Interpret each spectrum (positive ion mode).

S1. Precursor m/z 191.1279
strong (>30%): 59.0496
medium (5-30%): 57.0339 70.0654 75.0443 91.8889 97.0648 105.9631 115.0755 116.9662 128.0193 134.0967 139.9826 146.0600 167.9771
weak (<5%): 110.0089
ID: Ion C9H19O4+, likely [M+H]+ of C9H18O4; structure open. RT 1.9 min.
Peak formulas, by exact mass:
57.0339 C3H5O+
59.0496 C3H7O+
75.0443 C3H7O2+
97.0648 C6H9O+
115.0755 C6H11O2+

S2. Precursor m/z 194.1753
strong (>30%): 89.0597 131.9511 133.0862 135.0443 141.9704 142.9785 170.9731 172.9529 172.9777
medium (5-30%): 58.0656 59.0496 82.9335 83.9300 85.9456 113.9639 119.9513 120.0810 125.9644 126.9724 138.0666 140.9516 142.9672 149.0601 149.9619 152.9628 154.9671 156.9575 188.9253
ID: Tentative composition C9H24NO3+. The call may need more than this one scan. Some main peaks are unassigned, so the spectrum may be mixed. RT 1.9 min.

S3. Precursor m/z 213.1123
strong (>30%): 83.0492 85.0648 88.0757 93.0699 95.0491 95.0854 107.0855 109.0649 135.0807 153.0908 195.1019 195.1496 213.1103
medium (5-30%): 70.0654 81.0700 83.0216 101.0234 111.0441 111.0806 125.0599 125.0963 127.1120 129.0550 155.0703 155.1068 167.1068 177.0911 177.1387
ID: Mass differences fit H2O to 195.1019, 2 H2O to 177.0911, CH2O2 to 167.1068, C2H4O2 to 153.0908. By mass alone: 167.1068 C10H15O2+, 155.1068 C9H15O2+, 155.0703 C8H11O3+, 135.0807 C9H11O+, 129.0550 C6H9O3+, 127.1120 C8H15O+, 125.0963 C8H13O+, 125.0599 C7H9O2+, 111.0806 C7H11O+, 111.0441 C6H7O2+, 109.0649 C7H9O+, 107.0855 C8H11+, 101.0234 C4H5O3+, 95.0854 C7H11+, 95.0491 C6H7O+, 93.0699 C7H9+, 88.0757 C4H10NO+, 85.0648 C5H9O+, 83.0492 C5H7O+, 81.0700 C6H9+, 70.0654 C4H8N+. RT 2.0 min.

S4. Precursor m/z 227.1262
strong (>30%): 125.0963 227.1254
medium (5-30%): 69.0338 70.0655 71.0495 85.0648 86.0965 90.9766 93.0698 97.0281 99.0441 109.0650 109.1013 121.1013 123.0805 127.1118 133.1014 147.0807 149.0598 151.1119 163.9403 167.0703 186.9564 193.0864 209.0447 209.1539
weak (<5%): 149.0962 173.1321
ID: By mass alone: 173.1321 C13H17+, 151.1119 C10H15O+, 149.0962 C10H13O+, 133.1014 C10H13+, 127.1118 C8H15O+, 125.0963 C8H13O+, 123.0805 C8H11O+, 121.1013 C9H13+, 109.1013 C8H13+, 109.0650 C7H9O+, 99.0441 C5H7O2+, 97.0281 C5H5O2+, 93.0698 C7H9+, 86.0965 C5H12N+, 85.0648 C5H9O+, 71.0495 C4H7O+, 70.0655 C4H8N+, 69.0338 C4H5O+. RT 1.9 min.

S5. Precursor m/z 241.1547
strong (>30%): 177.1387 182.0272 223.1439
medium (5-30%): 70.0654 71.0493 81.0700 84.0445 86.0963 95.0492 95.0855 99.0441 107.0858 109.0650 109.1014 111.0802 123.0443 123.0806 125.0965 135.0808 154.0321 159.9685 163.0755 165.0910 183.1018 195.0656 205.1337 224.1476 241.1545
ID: Ion C12H21N2O3+, likely [M+H]+ of C12H20N2O3; structure open. RT 2.0 min.
Peak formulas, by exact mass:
70.0654 C4H8N+
71.0493 C4H7O+
81.0700 C6H9+
84.0445 C4H6NO+
86.0963 C5H12N+
95.0492 C6H7O+
95.0855 C7H11+
99.0441 C5H7O2+
107.0858 C8H11+
109.0650 C7H9O+
109.1014 C8H13+
111.0802 C7H11O+
123.0443 C7H7O2+
123.0806 C8H11O+
125.0965 C8H13O+
135.0808 C9H11O+
163.0755 C10H11O2+
165.0910 C10H13O2+
177.1387 C11H17N2+
183.1018 C10H15O3+
205.1337 C12H17N2O+
223.1439 C12H19N2O2+
241.1545 C12H21N2O3+ precursor

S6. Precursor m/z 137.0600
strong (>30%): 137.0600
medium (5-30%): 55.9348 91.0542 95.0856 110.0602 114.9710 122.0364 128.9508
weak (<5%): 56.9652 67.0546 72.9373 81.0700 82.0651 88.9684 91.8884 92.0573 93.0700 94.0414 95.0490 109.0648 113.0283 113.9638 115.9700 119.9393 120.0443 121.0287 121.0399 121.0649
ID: Composition C8H9O2+; not identified further. This scan alone may not settle the call. RT 2.0 min.

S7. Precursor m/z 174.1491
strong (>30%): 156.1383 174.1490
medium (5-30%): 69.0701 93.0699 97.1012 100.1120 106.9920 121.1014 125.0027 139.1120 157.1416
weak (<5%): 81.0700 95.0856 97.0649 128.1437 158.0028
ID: Tentatively 9-aminononanoic acid, NCCCCCCCCC(=O)O (C9H19NO2, [M+H]+). RT 2.0 min.
Possible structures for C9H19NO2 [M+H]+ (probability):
9-aminononanoic acid, NCCCCCCCCC(=O)O 0.65
other 0.35
Peak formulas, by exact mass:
69.0701 C5H9+
81.0700 C6H9+
93.0699 C7H9+
95.0856 C7H11+
97.0649 C6H9O+
97.1012 C7H13+
100.1120 C6H14N+
121.1014 C9H13+
128.1437 C8H18N+
139.1120 C9H15O+
156.1383 C9H18NO+
174.1490 C9H20NO2+ precursor

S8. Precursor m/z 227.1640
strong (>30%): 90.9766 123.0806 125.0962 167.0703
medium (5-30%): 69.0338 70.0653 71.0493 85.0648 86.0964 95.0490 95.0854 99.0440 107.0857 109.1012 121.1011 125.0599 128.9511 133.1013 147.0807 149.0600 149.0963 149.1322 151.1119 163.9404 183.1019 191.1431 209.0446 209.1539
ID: Mass differences fit H2O to 209.1539, 2 H2O to 191.1431. By mass alone: 151.1119 C10H15O+, 149.1322 C11H17+, 125.0962 C8H13O+, 125.0599 C7H9O2+, 123.0806 C8H11O+, 121.1011 C9H13+, 109.1012 C8H13+, 107.0857 C8H11+, 99.0440 C5H7O2+, 95.0854 C7H11+, 95.0490 C6H7O+, 85.0648 C5H9O+, 71.0493 C4H7O+, 69.0338 C4H5O+. RT 1.9 min.
